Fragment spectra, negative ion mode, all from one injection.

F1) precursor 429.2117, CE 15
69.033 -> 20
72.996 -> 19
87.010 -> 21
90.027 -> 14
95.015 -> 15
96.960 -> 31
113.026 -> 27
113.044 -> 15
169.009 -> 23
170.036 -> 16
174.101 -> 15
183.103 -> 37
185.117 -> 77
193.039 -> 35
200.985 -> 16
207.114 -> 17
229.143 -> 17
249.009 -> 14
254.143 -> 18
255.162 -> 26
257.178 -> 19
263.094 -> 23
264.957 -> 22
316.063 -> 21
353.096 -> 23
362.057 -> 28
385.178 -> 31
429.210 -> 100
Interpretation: Unassigned. The spectrum may be mixed. Eluted at 200 s.

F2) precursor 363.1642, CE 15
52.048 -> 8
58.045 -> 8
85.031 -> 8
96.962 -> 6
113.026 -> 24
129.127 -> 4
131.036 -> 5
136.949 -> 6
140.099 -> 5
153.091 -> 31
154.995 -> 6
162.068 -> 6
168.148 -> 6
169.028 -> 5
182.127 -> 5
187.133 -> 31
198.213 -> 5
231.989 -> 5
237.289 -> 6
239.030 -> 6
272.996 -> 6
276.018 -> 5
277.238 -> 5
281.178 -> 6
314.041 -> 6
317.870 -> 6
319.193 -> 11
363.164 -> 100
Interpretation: Best ion formula, uncertain: C16H27O9-. A better scan would help confirm this. Eluted at 202 s.

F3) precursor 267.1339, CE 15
78.009 -> 31
107.049 -> 35 "C7H7O-"
109.064 -> 44
110.862 -> 16
121.063 -> 36 "C3H9N2O3-"
122.024 -> 38 "C6H4NO2-"
127.051 -> 76 "C5H7N2O2-"
127.883 -> 19
129.067 -> 53 "C5H9N2O2-"
132.020 -> 18
143.066 -> 28
145.061 -> 100 "C5H9N2O3-"
145.066 -> 23 "C10H9O-"
149.093 -> 26 "C5H13N2O3-"
156.891 -> 36
164.117 -> 16
174.191 -> 17
175.040 -> 33 "C10H7O3- (loss of C3H12N2O)"
175.073 -> 16 "C6H11N2O4- (loss of C7H8)"
176.048 -> 16
185.116 -> 29
191.071 -> 26 "C11H11O3- (loss of C2H8N2O)"
205.122 -> 34
207.139 -> 25
218.940 -> 41
221.082 -> 16 "C12H13O4- (loss of CH6N2)"
222.117 -> 35
251.097 -> 26
Interpretation: Ion C13H19N2O4-, likely [M-H]- of C13H20N2O4; structure open. A better scan would help confirm this. Eluted at 203 s.

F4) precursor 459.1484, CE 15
85.029 -> 4 "C4H5O2-"
113.025 -> 4 "C5H5O3-"
117.020 -> 2
151.113 -> 7 "C10H15O-"
195.138 -> 9 "C12H19O2-"
221.119 -> 5 "C13H17O3-"
239.128 -> 100 "C13H19O4-"
240.130 -> 11
241.137 -> 2
283.118 -> 46 "C14H19O6-"
284.122 -> 18
Interpretation: Best ion formula, uncertain: C20H27O12-. A better scan would help confirm this. Eluted at 206 s.

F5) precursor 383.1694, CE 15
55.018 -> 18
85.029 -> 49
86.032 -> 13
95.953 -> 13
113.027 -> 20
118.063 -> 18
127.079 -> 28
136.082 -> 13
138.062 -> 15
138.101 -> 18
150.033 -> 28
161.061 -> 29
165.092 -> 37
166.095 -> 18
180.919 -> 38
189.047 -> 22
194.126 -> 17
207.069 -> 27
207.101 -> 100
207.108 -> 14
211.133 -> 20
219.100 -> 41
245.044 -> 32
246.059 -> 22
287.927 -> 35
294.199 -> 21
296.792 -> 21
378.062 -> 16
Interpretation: Not annotated. Eluted at 208 s.

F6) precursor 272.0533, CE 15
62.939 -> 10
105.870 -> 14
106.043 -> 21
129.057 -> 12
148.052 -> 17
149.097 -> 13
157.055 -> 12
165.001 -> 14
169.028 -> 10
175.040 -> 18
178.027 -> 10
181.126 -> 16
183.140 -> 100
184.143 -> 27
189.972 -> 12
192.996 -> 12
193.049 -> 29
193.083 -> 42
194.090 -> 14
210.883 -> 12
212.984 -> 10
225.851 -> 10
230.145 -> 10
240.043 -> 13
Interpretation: Best ion formula, uncertain: C12H11NNaO5-. This ion alone may not settle the call. Much of the strong signal is not assigned to this ion. Eluted at 208 s.

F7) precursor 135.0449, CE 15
107.050 -> 20 "C7H7O- (loss of CO)"
108.902 -> 11
109.029 -> 9 "C6H5O2- (loss of C2H2)"
135.045 -> 100 "C8H7O2- (precursor)"
Interpretation: Ion C8H7O2-, likely [M-H]- of C8H8O2; structure open. Eluted at 211 s.
Ranked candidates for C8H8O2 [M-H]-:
2-Hydroxy-4-methylbenzaldehyde, Cc1ccc(C=O)c(O)c1: 0.25
5,6-dihydro-4H-pentalene-1,3-dione, O=C1CC(=O)C2=C1CCC2: 0.14
3-methylsalicylaldehyde, Cc1cccc(C=O)c1O: 0.05
not listed: 0.56

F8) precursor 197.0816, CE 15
54.951 -> 3
57.037 -> 2
67.018 -> 2
69.079 -> 4
81.033 -> 5 "C5H5O-"
81.037 -> 6
111.045 -> 20 "C6H7O2- (loss of C4H6O2)"
113.916 -> 4
123.044 -> 5
125.064 -> 12
127.008 -> 3
135.083 -> 21
136.086 -> 4
137.060 -> 2
152.827 -> 6
153.092 -> 100 "C9H13O2- (loss of CO2)"
154.095 -> 11
155.095 -> 5
164.199 -> 2
179.068 -> 4
189.157 -> 2
197.083 -> 11 "C10H13O4- (precursor)"
Interpretation: Ion C10H13O4-, likely [M-H]- of C10H14O4; structure open. A better scan would help confirm this. Eluted at 214 s.

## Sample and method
Acquired on: Waters SYNAPT G2-S
